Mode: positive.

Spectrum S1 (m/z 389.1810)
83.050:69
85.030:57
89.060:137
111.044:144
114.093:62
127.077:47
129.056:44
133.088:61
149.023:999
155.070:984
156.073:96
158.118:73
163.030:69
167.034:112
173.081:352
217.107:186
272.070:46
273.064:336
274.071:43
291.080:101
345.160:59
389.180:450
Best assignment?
[M+H]+ of C18H28O9; best candidate, uncertain: 1,4,7,14,17-pentaoxacyclotricosane-8,13,18,23-tetrone, O=C1CCCCC(=O)OCCOC(=O)CCCCC(=O)OCCOCCO1. (p = 0.62). Elutes at 118 s.
Fragment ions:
- m/z 89.060 C4H9O2+
- m/z 111.044 C6H7O2+
- m/z 149.023 C8H5O3+
- m/z 167.034 C8H7O4+
- m/z 173.081 C8H13O4+
- m/z 217.107 C10H17O5+
- m/z 389.180 precursor
Ranked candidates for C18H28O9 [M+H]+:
- 1,4,7,14,17-pentaoxacyclotricosane-8,13,18,23-tetrone, O=C1CCCCC(=O)OCCOC(=O)CCCCC(=O)OCCOCCO1 0.62
- not listed 0.38

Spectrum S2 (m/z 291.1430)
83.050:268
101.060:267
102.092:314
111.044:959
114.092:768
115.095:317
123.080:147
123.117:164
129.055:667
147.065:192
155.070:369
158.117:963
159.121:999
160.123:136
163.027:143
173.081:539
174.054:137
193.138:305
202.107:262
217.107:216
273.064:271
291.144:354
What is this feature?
Tentative composition C13H23O7+. This scan alone may not settle the call. Elutes at 119 s.

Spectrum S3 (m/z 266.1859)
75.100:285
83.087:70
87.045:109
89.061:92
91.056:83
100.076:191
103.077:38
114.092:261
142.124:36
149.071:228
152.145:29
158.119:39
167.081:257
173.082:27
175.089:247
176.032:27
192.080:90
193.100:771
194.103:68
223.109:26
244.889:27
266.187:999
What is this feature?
Ion formula C14H24N3O2+; adduct and structure open. This scan alone may not settle the call. Elutes at 119 s.

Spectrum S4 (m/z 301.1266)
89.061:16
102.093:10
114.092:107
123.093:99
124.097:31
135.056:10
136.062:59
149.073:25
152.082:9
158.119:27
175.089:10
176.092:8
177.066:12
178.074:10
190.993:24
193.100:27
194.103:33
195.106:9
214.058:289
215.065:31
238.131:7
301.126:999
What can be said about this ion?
Ion formula C12H22NaO7+; adduct and structure open. This ion alone may not settle the call. Elutes at 119 s.

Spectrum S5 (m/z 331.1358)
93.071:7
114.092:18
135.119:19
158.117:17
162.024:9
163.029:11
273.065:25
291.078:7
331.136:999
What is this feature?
Tentative composition C13H24NaO8+. This ion alone may not settle the call. Elutes at 120 s.

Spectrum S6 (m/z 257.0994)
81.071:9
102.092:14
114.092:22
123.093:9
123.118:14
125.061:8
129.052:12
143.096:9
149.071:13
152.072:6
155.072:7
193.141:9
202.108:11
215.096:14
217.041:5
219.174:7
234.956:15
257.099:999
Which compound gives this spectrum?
Ion formula C10H18NaO6+; adduct and structure open. This ion alone may not settle the call. Elutes at 122 s.

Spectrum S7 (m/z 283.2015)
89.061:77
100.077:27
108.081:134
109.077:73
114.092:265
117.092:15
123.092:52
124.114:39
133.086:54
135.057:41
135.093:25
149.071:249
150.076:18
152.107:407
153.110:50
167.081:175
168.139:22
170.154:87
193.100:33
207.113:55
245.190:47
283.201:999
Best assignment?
Candidate ion formulas, none certain: C15H27N2O3+ 0.64. The first would be C15H26N2O3 as [M+H]+. Under C15H27N2O3+: main product ions: 170.154 C10H20NO+, 168.139 C10H18NO+, 167.081 C8H11N2O2+, 152.107 C9H14NO+, 149.071 C8H9N2O+, 123.092 C7H11N2+, 114.092 C6H12NO+, 109.077 C6H9N2+, 108.081 C7H10N+, 100.077 C5H10NO+. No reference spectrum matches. Elutes at 122 s.

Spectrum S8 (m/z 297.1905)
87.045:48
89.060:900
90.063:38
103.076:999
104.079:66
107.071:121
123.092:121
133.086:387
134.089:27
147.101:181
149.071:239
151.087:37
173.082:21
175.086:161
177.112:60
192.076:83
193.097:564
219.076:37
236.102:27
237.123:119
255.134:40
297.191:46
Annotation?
[M+H]+ of C13H28O7; a weak lead is hexaethylene glycol monomethyl ether, COCCOCCOCCOCCOCCOCCO or something close to it. (p = 0.51). Elutes at 123 s.
Fragment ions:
- m/z 87.045 C4H7O2+
- m/z 89.060 C4H9O2+
- m/z 103.076 C5H11O2+
- m/z 107.071 C4H11O3+
- m/z 133.086 C6H13O3+
- m/z 147.101 C7H15O3+
- m/z 177.112 C8H17O4+
- m/z 297.191 precursor
Ranked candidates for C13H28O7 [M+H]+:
- hexaethylene glycol monomethyl ether, COCCOCCOCCOCCOCCOCCO 0.39
- not listed 0.61

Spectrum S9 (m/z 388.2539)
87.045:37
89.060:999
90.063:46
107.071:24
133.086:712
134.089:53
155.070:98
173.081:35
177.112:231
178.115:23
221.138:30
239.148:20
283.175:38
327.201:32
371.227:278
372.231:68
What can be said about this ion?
[M+NH4]+ of C16H34O9, probably Octaethylene glycol, OCCOCCOCCOCCOCCOCCOCCOCCO. (p = 0.90). Elutes at 123 s.
Fragment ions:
- m/z 89.060 C4H9O2+ (piece *CCOCCO)
- m/z 133.086 C6H13O3+ (piece *CCOCCOCCO)
- m/z 177.112 C8H17O4+ (piece *CCOCCOCCOCCO)
- m/z 371.227 C16H35O9+ (loss of NH3)
Ranked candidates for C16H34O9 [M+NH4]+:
- Octaethylene glycol, OCCOCCOCCOCCOCCOCCOCCOCCO 0.90
- not listed 0.10

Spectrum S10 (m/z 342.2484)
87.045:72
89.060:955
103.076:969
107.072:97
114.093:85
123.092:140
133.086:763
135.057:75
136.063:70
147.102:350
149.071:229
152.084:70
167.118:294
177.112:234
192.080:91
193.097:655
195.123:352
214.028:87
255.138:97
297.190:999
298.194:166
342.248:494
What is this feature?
Ion C15H36NO7+, likely [M+NH4]+ of C15H32O7; structure open. This scan alone may not settle the call. (p = 0.77). Elutes at 125 s.
Fragment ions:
- m/z 89.060 C4H9O2+
- m/z 103.076 C5H11O2+
- m/z 133.086 C6H13O3+
- m/z 147.102 C7H15O3+
- m/z 177.112 C8H17O4+
- m/z 195.123 C8H19O5+
- m/z 297.190 C13H29O7+ (loss of C2H7N)
- m/z 342.248 precursor

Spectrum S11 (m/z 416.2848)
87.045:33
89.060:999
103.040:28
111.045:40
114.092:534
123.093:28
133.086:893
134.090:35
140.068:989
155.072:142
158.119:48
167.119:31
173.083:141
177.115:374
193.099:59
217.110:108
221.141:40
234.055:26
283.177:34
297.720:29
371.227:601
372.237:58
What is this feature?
Tentative composition C18H42NO9+. This scan alone may not settle the call. (p = 0.82). Elutes at 125 s.
Fragment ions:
- m/z 89.060 C4H9O2+
- m/z 111.045 C6H7O2+
- m/z 133.086 C6H13O3+
- m/z 173.083 C11H11NO+•
- m/z 177.115 C11H15NO+•
- m/z 371.227 C16H35O9+ (loss of C2H7N)

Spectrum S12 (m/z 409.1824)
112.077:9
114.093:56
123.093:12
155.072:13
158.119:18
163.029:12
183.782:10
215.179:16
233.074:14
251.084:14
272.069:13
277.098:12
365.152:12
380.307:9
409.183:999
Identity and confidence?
Low-mass fragments fit 158.119 C8H16NO2+, 123.093 C7H11N2+, 112.077 C6H10NO+. No confident formula. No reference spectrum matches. Elutes at 125 s.

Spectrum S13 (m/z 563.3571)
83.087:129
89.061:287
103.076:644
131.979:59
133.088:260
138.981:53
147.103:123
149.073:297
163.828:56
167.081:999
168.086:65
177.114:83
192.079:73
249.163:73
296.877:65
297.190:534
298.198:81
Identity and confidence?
Low-mass fragments fit 147.103 C7H15O3+, 83.087 C6H11+. No confident formula. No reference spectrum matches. Elutes at 126 s.

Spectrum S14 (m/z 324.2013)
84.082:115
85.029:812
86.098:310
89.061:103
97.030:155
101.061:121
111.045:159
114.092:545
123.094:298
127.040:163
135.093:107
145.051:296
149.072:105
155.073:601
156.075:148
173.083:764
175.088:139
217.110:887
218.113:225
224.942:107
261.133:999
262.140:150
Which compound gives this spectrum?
Ion formula C14H30NO7+; adduct and structure open. This scan alone may not settle the call. (p = 0.93). Elutes at 127 s.
Fragment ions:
- m/z 85.029 C4H5O2+
- m/z 97.030 C5H5O2+
- m/z 101.061 C5H9O2+
- m/z 111.045 C6H7O2+
- m/z 127.040 C6H7O3+
- m/z 173.083 C11H11NO+•
- m/z 261.133 C12H21O6+ (loss of C2H9NO)

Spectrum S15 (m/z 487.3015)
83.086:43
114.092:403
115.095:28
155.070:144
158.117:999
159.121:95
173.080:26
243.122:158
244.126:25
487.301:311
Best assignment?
Candidate ion formulas, none certain: C24H43N2O8+ 0.25. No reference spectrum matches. Elutes at 127 s.

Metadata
Source: Homo sapiens
Acquired on: Q Exactive
Study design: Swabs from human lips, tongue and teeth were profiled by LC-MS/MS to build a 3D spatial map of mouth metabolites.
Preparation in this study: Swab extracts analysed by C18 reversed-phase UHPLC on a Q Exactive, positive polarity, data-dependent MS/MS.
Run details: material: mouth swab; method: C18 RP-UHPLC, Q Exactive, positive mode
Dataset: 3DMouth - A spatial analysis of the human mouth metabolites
